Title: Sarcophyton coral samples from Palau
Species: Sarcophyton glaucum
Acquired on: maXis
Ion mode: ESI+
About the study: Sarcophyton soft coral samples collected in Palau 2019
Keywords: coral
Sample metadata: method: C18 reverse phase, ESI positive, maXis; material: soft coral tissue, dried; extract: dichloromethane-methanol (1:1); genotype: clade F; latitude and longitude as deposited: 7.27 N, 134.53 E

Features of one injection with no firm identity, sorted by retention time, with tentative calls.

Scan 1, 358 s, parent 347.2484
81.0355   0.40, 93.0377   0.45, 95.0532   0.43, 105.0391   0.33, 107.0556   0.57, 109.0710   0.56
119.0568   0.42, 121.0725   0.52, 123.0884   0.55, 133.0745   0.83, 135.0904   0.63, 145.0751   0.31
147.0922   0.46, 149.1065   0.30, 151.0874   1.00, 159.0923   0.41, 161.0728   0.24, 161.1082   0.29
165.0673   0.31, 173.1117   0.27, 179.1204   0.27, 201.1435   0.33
Low-mass fragments fit 159.0923 C10H11N2+, 147.0922 C9H11N2+.

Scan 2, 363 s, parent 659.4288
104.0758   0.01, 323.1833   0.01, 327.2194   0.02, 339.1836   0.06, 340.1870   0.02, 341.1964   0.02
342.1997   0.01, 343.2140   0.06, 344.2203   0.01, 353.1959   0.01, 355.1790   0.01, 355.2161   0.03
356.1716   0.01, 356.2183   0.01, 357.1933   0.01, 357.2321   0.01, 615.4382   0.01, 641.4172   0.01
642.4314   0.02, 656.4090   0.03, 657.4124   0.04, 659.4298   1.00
Mass differences fit H2O to 641.4172, CO2 to 615.4382. Candidate ion formulas, none certain: C37H59N2O8+, score 0.39.

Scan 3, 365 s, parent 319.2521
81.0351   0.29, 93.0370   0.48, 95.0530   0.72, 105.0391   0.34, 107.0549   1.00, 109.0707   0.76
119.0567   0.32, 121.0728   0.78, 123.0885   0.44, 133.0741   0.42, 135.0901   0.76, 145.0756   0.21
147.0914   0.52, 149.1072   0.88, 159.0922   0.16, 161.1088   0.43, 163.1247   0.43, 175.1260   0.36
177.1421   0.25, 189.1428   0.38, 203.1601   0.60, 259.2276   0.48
No annotation.

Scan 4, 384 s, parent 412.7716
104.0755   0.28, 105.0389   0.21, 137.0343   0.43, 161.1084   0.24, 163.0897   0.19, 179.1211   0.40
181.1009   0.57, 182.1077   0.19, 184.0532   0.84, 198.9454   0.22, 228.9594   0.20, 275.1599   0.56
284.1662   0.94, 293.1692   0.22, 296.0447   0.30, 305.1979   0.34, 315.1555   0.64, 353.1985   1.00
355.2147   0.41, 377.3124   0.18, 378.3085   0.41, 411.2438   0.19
Unassigned.

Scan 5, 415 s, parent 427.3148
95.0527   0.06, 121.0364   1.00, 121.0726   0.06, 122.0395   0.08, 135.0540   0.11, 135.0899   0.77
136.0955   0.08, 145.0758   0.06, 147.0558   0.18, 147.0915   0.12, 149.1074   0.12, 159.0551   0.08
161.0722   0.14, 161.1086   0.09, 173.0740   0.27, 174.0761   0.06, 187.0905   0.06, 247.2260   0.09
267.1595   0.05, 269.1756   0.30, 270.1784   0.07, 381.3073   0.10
Low-mass fragments fit 149.1074 C9H13N2+, 147.0915 C9H11N2+, 145.0758 C9H9N2+.

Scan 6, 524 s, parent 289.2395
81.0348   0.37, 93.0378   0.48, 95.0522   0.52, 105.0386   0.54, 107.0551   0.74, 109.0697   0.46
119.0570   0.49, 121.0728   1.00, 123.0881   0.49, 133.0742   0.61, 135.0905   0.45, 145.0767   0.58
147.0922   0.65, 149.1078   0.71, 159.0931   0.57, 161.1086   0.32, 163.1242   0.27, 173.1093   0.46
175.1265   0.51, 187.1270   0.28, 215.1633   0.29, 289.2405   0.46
Low-mass fragments fit 149.1078 C9H13N2+, 147.0922 C9H11N2+.

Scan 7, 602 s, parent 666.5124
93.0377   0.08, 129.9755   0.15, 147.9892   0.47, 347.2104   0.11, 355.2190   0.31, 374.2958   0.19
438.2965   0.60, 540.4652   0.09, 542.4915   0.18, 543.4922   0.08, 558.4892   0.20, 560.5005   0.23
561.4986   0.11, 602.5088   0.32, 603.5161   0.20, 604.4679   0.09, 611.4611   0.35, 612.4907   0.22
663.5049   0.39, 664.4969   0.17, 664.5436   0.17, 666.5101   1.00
No confident match or formula.

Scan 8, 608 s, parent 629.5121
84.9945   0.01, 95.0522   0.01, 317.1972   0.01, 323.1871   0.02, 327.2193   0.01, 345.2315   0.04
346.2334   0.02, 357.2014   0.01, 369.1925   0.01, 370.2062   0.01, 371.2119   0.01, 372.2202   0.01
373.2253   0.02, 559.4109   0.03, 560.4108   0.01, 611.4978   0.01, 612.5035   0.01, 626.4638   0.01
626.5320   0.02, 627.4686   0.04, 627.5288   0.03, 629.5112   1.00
Unassigned.

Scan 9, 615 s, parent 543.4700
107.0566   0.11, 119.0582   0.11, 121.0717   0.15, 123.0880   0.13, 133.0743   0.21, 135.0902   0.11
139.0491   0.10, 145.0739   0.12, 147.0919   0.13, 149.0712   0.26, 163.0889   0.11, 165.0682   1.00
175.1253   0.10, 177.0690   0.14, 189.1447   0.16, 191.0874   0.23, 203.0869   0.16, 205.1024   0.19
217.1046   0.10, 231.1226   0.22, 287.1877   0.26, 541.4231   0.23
Low-mass fragments fit 147.0919 C9H11N2+.

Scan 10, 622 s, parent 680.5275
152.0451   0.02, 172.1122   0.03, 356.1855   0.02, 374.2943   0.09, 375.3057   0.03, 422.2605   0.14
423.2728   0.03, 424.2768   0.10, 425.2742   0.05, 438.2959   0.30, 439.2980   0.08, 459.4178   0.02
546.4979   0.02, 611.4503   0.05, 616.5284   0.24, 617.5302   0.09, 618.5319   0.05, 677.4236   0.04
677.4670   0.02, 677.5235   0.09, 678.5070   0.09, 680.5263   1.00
Low-mass fragments fit 172.1122 C12H14N+, 152.0451 C6H6N3O2+.

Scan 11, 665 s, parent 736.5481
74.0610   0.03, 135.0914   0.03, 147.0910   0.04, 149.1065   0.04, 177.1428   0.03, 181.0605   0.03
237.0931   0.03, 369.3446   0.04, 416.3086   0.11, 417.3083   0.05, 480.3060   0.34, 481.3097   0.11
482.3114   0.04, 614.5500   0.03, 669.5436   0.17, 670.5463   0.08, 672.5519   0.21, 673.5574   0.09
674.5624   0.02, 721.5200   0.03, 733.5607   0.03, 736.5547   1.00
Low-mass fragments fit 147.0910 C9H11N2+, 135.0914 C8H11N2+.

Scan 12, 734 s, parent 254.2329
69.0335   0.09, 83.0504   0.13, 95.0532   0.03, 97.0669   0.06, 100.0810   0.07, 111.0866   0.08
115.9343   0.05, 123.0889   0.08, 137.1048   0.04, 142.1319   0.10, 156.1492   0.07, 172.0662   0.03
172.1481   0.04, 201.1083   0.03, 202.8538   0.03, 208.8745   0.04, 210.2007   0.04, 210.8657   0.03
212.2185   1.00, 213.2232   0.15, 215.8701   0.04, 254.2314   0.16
Low-mass fragments fit 156.1492 C8H18N3+.

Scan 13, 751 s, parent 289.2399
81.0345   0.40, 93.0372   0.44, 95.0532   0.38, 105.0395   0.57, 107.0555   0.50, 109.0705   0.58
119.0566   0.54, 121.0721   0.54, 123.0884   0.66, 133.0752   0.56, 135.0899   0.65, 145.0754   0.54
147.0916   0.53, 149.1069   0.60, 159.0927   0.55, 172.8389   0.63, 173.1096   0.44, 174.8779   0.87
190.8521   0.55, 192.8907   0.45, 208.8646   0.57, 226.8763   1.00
Low-mass fragments fit 149.1069 C9H13N2+, 147.0916 C9H11N2+, 145.0754 C9H9N2+.
